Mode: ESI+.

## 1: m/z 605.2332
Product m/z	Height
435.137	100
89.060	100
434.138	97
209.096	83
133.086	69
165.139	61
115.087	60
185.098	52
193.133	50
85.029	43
Low-mass fragments fit 165.139 C10H17N2+, 115.087 C5H11N2O+, 89.060 C4H9O2+, 85.029 C4H5O2+. Often a marker: 89.060 (polyethylene glycol unit); isomers are possible. It comes off at 9.1 min.

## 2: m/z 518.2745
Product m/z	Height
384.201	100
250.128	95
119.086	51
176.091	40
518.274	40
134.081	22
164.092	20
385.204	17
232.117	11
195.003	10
Low-mass fragments fit 134.081 C5H12NO3+, 119.086 C9H11+. It comes off at 10.1 min.

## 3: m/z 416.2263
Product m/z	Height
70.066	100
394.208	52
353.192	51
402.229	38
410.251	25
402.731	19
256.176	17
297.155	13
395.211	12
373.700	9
Low-mass fragments fit 70.066 C4H8N+. Often a marker: 70.066 (proline immonium); isomers are possible. It comes off at 9.1 min.

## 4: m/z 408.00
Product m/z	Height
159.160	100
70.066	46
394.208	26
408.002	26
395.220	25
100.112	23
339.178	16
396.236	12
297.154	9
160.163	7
Low-mass fragments fit 100.112 C6H14N+, 70.066 C4H8N+. Often a marker: 70.066 (proline immonium); isomers are possible. It comes off at 8.8 min.

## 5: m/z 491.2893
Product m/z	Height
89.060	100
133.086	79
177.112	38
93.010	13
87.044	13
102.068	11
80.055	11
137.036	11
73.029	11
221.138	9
Low-mass fragments fit 89.060 C4H9O2+, 87.044 C4H7O2+, 73.029 C3H5O2+. Often a marker: 89.060 (polyethylene glycol unit); isomers are possible. It comes off at 8.9 min.

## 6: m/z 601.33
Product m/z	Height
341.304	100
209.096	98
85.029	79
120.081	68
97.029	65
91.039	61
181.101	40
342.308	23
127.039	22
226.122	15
Low-mass fragments fit 127.039 C6H7O3+, 120.081 C8H10N+, 97.029 C5H5O2+, 91.039 C3H7O3+, 85.029 C4H5O2+. Often a marker: 120.081 (phenylalanine immonium); isomers are possible. It comes off at 9.8 min.

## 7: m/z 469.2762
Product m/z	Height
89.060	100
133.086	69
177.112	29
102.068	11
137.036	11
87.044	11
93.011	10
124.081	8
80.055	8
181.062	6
Low-mass fragments fit 89.060 C4H9O2+, 87.044 C4H7O2+. Often a marker: 89.060 (polyethylene glycol unit); isomers are possible. It comes off at 8.8 min.

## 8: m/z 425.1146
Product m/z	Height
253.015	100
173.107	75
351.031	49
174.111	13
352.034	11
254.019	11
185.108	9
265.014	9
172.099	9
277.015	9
No confident match or formula. It comes off at 10.0 min.

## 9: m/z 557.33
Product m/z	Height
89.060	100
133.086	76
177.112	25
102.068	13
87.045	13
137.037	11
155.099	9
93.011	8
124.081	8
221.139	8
Low-mass fragments fit 89.060 C4H9O2+, 87.045 C4H7O2+. Often a marker: 89.060 (polyethylene glycol unit); isomers are possible. It comes off at 9.0 min.

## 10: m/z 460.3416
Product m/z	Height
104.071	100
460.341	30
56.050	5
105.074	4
Low-mass fragments fit 104.071 C4H10NO2+. It comes off at 10.1 min.

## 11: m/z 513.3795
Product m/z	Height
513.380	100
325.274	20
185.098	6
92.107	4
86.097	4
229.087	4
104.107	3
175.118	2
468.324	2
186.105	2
Low-mass fragments fit 104.107 C5H14NO+, 86.097 C5H12N+. Often a marker: 86.097 (leucine or isoleucine immonium); isomers are possible. It comes off at 10.0 min.

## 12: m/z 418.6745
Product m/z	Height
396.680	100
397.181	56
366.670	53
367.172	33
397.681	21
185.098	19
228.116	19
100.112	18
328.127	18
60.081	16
Low-mass fragments fit 100.112 C6H14N+, 60.081 C3H10N+. It comes off at 9.9 min.

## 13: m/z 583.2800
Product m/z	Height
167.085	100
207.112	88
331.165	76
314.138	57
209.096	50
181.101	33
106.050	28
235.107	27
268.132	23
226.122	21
Low-mass fragments fit 106.050 C3H8NO3+. It comes off at 8.9 min.

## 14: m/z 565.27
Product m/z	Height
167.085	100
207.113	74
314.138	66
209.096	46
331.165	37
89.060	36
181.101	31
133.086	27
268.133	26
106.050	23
Low-mass fragments fit 133.086 C6H13O3+, 106.050 C3H8NO3+, 89.060 C4H9O2+. Often a marker: 133.086 (polyethylene glycol unit), 89.060 (polyethylene glycol unit); isomers are possible. It comes off at 8.8 min.

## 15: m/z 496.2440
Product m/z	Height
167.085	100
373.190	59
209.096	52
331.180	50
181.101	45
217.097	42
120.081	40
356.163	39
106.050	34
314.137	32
Low-mass fragments fit 120.081 C8H10N+, 106.050 C3H8NO3+. Often a marker: 120.081 (phenylalanine immonium); isomers are possible. It comes off at 8.9 min.

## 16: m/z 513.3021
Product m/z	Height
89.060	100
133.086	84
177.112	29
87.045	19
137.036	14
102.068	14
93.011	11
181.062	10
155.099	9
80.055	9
Low-mass fragments fit 89.060 C4H9O2+, 87.045 C4H7O2+. Often a marker: 89.060 (polyethylene glycol unit); isomers are possible. It comes off at 8.9 min.

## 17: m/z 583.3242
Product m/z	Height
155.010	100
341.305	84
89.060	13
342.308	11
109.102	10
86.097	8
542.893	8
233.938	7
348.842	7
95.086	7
Low-mass fragments fit 109.102 C8H13+, 95.086 C7H11+, 89.060 C4H9O2+, 86.097 C5H12N+. It comes off at 10.4 min.

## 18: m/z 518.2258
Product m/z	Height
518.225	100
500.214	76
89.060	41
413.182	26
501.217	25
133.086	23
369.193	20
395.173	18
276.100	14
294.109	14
Low-mass fragments fit 89.060 C4H9O2+. Often a marker: 89.060 (polyethylene glycol unit); isomers are possible. It comes off at 9.0 min.

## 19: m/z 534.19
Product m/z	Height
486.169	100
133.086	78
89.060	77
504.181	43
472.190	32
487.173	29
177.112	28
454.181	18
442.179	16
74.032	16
Low-mass fragments fit 89.060 C4H9O2+. Often a marker: 89.060 (polyethylene glycol unit); isomers are possible. It comes off at 9.0 min.

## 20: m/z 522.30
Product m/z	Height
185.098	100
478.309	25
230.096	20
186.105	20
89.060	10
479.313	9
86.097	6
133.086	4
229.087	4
Low-mass fragments fit 89.060 C4H9O2+, 86.097 C5H12N+. It comes off at 9.0 min.

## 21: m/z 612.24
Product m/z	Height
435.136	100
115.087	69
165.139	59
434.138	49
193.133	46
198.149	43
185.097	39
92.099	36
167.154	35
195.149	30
Low-mass fragments fit 165.139 C10H17N2+, 115.087 C5H11N2O+. It comes off at 9.6 min.

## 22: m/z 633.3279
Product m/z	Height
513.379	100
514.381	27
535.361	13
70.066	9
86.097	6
Low-mass fragments fit 86.097 C5H12N+, 70.066 C4H8N+. It comes off at 10.0 min.

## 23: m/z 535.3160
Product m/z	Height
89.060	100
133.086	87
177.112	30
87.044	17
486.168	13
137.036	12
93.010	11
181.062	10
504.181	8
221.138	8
Low-mass fragments fit 89.060 C4H9O2+, 87.044 C4H7O2+. Often a marker: 89.060 (polyethylene glycol unit); isomers are possible. It comes off at 9.0 min.

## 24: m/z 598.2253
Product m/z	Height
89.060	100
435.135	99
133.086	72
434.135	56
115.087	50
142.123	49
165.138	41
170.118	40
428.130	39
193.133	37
Low-mass fragments fit 115.087 C5H11N2O+, 89.060 C4H9O2+. Often a marker: 89.060 (polyethylene glycol unit); isomers are possible. It comes off at 8.9 min.

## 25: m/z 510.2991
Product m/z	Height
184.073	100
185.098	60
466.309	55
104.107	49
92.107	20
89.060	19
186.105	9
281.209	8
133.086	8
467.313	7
Low-mass fragments fit 133.086 C6H13O3+, 104.107 C5H14NO+, 89.060 C4H9O2+. Often a marker: 104.107 (choline), 89.060 (polyethylene glycol unit); isomers are possible. It comes off at 9.2 min.

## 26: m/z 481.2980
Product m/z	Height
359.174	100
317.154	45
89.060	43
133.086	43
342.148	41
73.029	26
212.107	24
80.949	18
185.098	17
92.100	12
Low-mass fragments fit 89.060 C4H9O2+, 73.029 C3H5O2+. Often a marker: 89.060 (polyethylene glycol unit); isomers are possible. It comes off at 8.8 min.

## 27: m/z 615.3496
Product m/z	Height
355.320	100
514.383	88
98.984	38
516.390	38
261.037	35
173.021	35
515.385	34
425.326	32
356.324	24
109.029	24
Low-mass fragments fit 109.029 C6H5O2+. It comes off at 10.0 min.

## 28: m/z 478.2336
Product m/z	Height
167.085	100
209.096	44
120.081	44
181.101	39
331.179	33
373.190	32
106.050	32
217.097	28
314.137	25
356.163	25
Low-mass fragments fit 120.081 C8H10N+, 106.050 C3H8NO3+. Often a marker: 120.081 (phenylalanine immonium); isomers are possible. It comes off at 8.9 min.

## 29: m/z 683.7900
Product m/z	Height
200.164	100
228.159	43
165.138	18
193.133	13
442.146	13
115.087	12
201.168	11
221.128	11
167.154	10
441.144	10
Low-mass fragments fit 167.154 C10H19N2+, 115.087 C5H11N2O+. It comes off at 10.1 min.

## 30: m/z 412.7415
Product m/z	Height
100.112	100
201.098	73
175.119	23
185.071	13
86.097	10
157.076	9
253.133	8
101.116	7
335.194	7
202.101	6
Low-mass fragments fit 100.112 C6H14N+, 86.097 C5H12N+. It comes off at 9.8 min.

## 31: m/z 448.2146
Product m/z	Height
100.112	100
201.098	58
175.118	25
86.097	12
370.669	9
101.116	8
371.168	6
Low-mass fragments fit 100.112 C6H14N+, 86.097 C5H12N+. It comes off at 10.3 min.

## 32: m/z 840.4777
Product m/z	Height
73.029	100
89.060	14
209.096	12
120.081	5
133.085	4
Low-mass fragments fit 89.060 C4H9O2+, 73.029 C3H5O2+. It comes off at 9.4 min.

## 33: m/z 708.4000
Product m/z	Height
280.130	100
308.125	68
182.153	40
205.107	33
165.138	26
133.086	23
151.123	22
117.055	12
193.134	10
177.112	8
Low-mass fragments fit 117.055 C5H9O3+. It comes off at 9.4 min.

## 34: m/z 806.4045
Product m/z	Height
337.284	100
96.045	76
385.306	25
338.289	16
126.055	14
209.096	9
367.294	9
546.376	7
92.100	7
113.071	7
Low-mass fragments fit 126.055 C6H8NO2+, 113.071 C5H9N2O+, 96.045 C5H6NO+. It comes off at 10.4 min.

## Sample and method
Sample origin: Theonella swinhoei
Acquired on: Q Exactive
Preparation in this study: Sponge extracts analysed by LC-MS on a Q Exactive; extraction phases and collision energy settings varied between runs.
Data set: Theonella swinhoei (white chemotype)
MassIVE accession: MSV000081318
